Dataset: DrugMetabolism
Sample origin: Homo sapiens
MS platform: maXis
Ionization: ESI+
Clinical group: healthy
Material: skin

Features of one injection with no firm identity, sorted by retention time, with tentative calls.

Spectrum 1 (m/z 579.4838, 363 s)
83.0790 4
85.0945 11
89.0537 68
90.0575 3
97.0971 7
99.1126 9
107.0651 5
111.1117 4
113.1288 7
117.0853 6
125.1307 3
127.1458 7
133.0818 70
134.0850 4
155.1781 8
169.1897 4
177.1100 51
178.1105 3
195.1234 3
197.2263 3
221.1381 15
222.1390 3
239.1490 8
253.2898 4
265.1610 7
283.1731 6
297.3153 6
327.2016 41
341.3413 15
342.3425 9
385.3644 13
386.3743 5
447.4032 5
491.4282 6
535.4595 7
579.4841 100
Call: The ion is C32H67O8+. This scan alone may not settle the call.

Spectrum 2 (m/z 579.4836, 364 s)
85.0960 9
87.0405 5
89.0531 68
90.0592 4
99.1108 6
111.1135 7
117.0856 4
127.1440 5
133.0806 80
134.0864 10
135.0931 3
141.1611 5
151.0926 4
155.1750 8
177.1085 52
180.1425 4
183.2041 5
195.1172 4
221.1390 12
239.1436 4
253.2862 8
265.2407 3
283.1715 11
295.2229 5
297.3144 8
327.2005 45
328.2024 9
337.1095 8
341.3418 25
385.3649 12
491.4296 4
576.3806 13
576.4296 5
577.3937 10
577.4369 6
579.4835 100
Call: Tentative composition C32H67O8+. Some main peaks are unassigned, so the spectrum may be mixed.

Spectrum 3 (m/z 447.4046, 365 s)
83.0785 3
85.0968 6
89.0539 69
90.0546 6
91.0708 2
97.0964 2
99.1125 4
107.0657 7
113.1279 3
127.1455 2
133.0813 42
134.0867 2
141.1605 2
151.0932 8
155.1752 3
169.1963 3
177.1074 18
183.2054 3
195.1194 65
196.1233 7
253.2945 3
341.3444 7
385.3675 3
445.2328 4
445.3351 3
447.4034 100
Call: Tentative composition C26H55O5+. This scan alone may not settle the call. Some main peaks are unassigned, so the spectrum may be mixed.

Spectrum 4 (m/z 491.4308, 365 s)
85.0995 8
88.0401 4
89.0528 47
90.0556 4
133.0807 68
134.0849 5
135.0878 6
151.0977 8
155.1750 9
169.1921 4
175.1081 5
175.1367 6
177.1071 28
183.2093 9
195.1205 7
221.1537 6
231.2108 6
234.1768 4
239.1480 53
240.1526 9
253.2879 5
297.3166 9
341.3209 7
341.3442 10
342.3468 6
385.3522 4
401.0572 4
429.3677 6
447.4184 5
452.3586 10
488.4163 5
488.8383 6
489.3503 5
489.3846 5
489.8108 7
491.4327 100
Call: Ion C28H59O6+, likely [M+H]+ of C28H58O6; structure open. Some main peaks are unassigned, so the spectrum may be mixed.

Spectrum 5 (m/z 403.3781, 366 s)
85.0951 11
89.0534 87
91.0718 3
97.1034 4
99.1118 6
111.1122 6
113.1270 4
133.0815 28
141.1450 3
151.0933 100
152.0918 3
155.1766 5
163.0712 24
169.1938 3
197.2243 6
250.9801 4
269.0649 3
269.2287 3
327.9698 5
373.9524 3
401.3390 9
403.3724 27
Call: Ion C24H51O4+, likely [M+H]+ of C24H50O4; structure open. Some main peaks are unassigned, so the spectrum may be mixed.

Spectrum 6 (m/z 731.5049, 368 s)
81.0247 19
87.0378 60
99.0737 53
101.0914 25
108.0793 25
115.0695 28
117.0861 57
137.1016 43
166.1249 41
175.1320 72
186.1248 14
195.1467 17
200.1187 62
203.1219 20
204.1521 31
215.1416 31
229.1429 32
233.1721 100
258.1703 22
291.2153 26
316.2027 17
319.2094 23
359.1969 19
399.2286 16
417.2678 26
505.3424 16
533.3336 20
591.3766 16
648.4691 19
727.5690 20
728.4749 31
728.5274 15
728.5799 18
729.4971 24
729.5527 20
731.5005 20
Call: Tentative composition C41H73NaO7P+. This ion alone may not settle the call.

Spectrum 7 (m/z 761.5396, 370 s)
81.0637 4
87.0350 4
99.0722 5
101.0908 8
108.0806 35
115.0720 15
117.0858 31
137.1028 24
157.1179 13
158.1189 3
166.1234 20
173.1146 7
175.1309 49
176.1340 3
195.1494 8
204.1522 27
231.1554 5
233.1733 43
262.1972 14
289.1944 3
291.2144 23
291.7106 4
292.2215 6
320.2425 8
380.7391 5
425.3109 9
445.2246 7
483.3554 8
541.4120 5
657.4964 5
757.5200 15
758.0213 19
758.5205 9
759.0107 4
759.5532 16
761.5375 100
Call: Fragments with one fitting formula: 166.1234 C10H16NO+, 108.0806 C7H10N+. No formula scored well. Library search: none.

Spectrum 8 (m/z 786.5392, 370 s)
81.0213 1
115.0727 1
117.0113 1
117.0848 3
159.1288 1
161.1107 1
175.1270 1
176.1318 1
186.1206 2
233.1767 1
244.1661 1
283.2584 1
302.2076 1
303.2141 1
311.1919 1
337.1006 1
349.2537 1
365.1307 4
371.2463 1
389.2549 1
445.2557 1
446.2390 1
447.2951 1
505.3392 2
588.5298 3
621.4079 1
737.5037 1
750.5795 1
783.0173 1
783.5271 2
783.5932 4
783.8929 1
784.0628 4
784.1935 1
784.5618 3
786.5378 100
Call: Tentative composition C46H77NO7P+. This ion alone may not settle the call.

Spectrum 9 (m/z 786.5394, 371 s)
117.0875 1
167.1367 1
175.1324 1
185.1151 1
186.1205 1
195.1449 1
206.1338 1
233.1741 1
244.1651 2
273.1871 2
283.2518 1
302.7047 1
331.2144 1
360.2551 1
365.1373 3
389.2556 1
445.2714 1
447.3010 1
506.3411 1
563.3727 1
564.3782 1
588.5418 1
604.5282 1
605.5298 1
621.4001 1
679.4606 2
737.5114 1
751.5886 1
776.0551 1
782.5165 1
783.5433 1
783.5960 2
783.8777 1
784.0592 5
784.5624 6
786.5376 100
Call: Tentative composition C46H77NO7P+. This ion alone may not settle the call.

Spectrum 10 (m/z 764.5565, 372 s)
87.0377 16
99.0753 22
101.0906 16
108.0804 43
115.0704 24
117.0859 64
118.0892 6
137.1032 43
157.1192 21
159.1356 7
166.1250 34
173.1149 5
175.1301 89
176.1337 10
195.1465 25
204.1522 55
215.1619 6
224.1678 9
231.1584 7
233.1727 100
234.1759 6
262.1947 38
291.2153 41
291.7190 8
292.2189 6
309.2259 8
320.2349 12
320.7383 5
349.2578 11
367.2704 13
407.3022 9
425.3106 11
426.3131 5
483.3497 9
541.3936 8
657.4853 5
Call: Tentative composition C42H79NNaO9+. This ion alone may not settle the call.

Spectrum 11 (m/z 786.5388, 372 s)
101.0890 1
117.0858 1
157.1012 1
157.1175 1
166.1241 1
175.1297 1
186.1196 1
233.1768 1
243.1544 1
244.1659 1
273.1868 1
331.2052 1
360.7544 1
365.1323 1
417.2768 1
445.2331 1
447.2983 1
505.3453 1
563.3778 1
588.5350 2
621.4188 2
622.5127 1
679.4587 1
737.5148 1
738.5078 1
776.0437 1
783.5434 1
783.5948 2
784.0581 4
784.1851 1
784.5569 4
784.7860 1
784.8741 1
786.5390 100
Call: Tentative composition C46H77NO7P+. This ion alone may not settle the call.

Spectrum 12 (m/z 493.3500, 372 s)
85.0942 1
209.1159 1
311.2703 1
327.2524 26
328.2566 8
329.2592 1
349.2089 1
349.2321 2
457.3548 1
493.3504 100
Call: Tentative composition C27H50NaO6+.
Peaks:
- 349.2321 = C19H34NaO4+
- 493.3504 = precursor

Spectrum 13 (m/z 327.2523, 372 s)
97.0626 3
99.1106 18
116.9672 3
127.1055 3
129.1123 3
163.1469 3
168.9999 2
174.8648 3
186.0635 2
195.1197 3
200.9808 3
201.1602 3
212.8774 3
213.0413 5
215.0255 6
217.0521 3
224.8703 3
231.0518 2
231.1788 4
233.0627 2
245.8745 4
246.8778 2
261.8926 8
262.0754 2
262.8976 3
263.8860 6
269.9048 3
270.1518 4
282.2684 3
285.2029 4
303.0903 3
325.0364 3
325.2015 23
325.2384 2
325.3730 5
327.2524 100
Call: Tentative composition C19H35O4+. This scan alone may not settle the call.

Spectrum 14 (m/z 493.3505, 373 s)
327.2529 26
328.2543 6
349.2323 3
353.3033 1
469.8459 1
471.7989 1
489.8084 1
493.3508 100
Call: Tentative composition C27H50NaO6+.
Peaks:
- 327.2529 = C19H35O4+
- 349.2323 = C19H34NaO4+
- 493.3508 = precursor

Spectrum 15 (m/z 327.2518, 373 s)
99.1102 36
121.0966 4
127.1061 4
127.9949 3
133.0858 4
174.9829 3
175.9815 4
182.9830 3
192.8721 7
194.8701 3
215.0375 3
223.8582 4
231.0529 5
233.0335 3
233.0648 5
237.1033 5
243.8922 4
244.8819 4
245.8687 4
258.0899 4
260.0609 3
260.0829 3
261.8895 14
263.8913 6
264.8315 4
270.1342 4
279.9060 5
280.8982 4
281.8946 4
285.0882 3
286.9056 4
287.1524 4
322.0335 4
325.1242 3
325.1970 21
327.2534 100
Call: Tentative composition C19H35O4+. This scan alone may not settle the call.

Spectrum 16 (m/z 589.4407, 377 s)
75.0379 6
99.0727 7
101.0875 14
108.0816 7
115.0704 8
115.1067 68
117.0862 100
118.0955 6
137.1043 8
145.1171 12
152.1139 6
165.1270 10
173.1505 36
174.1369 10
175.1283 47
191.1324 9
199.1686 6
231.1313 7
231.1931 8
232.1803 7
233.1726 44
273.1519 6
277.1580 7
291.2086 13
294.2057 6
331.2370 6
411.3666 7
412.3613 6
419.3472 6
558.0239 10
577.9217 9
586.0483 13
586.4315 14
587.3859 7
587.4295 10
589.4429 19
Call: Fragments with one fitting formula: 118.0955 C4H12N3O+, 108.0816 C7H10N+. No formula scored well. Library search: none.
